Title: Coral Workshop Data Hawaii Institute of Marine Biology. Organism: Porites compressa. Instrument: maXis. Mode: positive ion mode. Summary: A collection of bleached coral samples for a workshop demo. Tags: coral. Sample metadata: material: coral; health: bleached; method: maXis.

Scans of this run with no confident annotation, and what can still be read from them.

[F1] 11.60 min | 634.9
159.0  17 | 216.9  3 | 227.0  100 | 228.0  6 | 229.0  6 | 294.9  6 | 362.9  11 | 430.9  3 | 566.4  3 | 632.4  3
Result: Likely inorganic or metal-containing ion.

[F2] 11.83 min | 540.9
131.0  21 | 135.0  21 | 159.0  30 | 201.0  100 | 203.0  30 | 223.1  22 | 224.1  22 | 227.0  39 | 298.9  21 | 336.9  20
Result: Likely inorganic or metal-containing ion.

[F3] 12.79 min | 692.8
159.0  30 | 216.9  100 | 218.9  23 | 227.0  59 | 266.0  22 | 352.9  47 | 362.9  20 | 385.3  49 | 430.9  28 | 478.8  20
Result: Likely inorganic or metal-containing ion.

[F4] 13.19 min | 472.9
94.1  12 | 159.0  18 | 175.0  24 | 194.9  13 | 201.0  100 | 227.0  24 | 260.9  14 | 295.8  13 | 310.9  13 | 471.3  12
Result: Likely inorganic or metal-containing ion.

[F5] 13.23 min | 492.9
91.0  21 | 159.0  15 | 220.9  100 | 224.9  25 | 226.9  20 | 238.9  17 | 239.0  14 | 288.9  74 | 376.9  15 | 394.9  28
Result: Likely inorganic or metal-containing ion.

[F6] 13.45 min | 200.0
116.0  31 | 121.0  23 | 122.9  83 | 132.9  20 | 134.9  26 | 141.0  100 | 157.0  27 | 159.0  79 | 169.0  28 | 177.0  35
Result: Likely inorganic or metal-containing ion.

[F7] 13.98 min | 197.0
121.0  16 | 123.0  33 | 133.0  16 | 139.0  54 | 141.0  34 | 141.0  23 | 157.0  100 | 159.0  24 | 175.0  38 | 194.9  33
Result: Likely inorganic or metal-containing ion.
